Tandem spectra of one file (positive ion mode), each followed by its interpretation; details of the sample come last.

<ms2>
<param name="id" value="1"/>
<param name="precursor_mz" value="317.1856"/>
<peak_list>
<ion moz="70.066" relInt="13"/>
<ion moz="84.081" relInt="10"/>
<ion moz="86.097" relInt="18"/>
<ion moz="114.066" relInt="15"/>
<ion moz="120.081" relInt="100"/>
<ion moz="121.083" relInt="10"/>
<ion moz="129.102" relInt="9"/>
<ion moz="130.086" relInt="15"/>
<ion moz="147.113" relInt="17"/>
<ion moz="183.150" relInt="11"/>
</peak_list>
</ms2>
By mass alone: 147.113 C6H15N2O2+, 114.066 C4H8N3O+, 86.097 C5H12N+, 84.081 C5H10N+. Candidate ion formulas, none certain: C18H25N2O3+ 0.11. Retention 3.2 min.

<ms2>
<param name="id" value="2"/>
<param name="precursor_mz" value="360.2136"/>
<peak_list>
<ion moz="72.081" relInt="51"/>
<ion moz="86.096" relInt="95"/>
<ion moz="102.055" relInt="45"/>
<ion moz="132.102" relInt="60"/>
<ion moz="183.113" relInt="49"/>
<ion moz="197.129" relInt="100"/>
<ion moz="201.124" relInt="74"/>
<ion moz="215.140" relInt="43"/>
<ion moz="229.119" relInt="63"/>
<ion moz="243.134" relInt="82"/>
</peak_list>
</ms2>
[M+H]+ of C16H29N3O6; a weak lead is Glu-Leu-Val, CC(C)CC(NC(=O)C(N)CCC(=O)O)C(=O)NC(C(=O)O)C(C)C or something close to it. Retention 3.2 min.
Assigned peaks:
  72.081 C4H10N+
  86.096 C5H12N+
  102.055 C4H8NO2+
  132.102 C6H14NO2+
  183.113 C9H15N2O2+
  197.129 C10H17N2O2+
  201.124 C9H17N2O3+
  215.140 C10H19N2O3+
  229.119 C10H17N2O4+
  243.134 C11H19N2O4+
Structure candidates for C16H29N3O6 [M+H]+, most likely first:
  Val-Glu-Leu, CC(C)CC(NC(=O)C(CCC(=O)O)NC(=O)C(N)C(C)C)C(=O)O: 11%
  Glu-Leu-Val, CC(C)CC(NC(=O)C(N)CCC(=O)O)C(=O)NC(C(=O)O)C(C)C: 6%
  Val-Glu-Ile, CCC(C)C(NC(=O)C(CCC(=O)O)NC(=O)C(N)C(C)C)C(=O)O: 6%
  Glu-Val-Leu, CC(C)CC(NC(=O)C(NC(=O)C(N)CCC(=O)O)C(C)C)C(=O)O: 4%
  Glu-Ile-Val, CCC(C)C(NC(=O)C(N)CCC(=O)O)C(=O)NC(C(=O)O)C(C)C: 3%
  not listed: 70%

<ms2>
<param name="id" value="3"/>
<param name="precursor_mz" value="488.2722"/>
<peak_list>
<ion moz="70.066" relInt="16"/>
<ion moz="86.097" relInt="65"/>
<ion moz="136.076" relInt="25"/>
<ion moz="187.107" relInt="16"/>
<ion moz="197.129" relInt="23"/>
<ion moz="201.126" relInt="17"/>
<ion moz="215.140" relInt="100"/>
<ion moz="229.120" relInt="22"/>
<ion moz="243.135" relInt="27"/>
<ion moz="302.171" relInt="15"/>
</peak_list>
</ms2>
Ion formula probably C21H38N5O8+. Retention 3.2 min.
Assigned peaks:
  70.066 C4H8N+
  86.097 C5H12N+
  136.076 C8H10NO+
  187.107 C8H15N2O3+
  197.129 C10H17N2O2+
  201.126 C12H15N3+•
  215.140 C10H19N2O3+
  229.120 C13H15N3O+•
  243.135 C11H19N2O4+
  302.171 C13H24N3O5+

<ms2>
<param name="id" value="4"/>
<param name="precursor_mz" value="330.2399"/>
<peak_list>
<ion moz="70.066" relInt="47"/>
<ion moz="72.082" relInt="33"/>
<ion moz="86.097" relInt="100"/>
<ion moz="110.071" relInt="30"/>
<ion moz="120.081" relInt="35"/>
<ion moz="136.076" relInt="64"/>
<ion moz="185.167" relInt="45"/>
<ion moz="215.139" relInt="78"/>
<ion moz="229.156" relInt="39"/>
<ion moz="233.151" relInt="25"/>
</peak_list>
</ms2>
C16H32N3O4+; most likely C16H31N3O4 as [M+H]+. No structure assigned. A better scan would help confirm this. Retention 3.2 min.
Assigned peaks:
  70.066 C4H8N+
  72.082 C4H10N+
  86.097 C5H12N+
  110.071 C5H8N3+
  136.076 C8H10NO+
  215.139 C10H19N2O3+
  229.156 C11H21N2O3+
  233.151 C10H21N2O4+ (loss of C6H11N)

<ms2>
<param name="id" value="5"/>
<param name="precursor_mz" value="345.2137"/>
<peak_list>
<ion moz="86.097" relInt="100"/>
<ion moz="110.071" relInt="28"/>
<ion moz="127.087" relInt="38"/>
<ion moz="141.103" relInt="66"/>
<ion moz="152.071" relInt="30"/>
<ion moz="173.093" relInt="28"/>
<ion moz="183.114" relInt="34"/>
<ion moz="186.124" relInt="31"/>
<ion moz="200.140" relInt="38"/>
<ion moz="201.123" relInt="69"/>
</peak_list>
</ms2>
C15H29N4O5+; most likely C15H28N4O5 as [M+H]+. No structure assigned. Retention 3.1 min.
Assigned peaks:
  86.097 C5H12N+
  110.071 C5H8N3+
  127.087 C6H11N2O+
  141.103 C7H13N2O+
  152.071 C8H10NO2+
  173.093 C7H13N2O3+
  183.114 C9H15N2O2+
  186.124 C8H16N3O2+
  200.140 C9H18N3O2+
  201.123 C9H17N2O3+

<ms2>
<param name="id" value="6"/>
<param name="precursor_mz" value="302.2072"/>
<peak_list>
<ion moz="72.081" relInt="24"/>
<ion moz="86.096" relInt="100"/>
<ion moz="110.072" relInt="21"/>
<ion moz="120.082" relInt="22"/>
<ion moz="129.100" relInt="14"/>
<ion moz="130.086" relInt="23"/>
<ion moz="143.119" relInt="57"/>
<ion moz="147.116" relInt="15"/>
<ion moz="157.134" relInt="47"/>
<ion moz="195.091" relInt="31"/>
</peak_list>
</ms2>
C14H28N3O4+; most likely C14H27N3O4 as [M+H]+. No structure assigned. A better scan would help confirm this. Retention 3.1 min.
Assigned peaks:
  72.081 C4H10N+
  86.096 C5H12N+
  110.072 C5H8N3+
  130.086 C6H12NO2+
  143.119 C7H15N2O+
  157.134 C8H17N2O+
Structure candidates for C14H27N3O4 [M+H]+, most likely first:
  Ala-Leu-Val, CC(C)CC(NC(=O)C(C)N)C(=O)NC(C(=O)O)C(C)C: 9%
  Ala-Ile-Val, CCC(C)C(NC(=O)C(C)N)C(=O)NC(C(=O)O)C(C)C: 8%
  not listed: 83%

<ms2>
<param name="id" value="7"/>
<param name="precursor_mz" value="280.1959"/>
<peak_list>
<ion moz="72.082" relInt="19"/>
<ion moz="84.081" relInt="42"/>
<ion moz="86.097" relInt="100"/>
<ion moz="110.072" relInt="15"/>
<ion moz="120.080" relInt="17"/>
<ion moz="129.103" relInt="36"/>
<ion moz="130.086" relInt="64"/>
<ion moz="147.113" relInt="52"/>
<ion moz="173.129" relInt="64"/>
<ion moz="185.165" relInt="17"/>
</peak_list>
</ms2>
By mass alone: 86.097 C5H12N+. Retention 3.2 min.

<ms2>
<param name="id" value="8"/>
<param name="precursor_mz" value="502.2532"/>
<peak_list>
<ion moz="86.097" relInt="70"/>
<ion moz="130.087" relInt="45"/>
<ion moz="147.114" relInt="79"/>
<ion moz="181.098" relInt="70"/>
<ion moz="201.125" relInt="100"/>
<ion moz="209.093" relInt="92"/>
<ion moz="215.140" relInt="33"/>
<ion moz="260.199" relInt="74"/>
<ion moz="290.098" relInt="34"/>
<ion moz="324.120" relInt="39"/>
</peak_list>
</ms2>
Ion formula probably C21H36N5O9+. This spectrum alone may not be enough to confirm it. Retention 3.2 min.
Assigned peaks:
  86.097 C5H12N+
  130.087 C6H12NO2+
  147.114 C6H15N2O2+
  181.098 C9H13N2O2+
  201.125 C9H17N2O3+
  209.093 C10H13N2O3+
  215.140 C10H19N2O3+
  290.098 C10H16N3O7+
  324.120 C14H18N3O6+

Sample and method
Species: Mus musculus
Instrument: maXis
Study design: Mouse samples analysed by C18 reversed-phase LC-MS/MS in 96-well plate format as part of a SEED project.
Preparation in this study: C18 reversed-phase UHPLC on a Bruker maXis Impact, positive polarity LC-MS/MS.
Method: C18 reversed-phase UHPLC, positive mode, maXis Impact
Data set: SEED - select analysis files
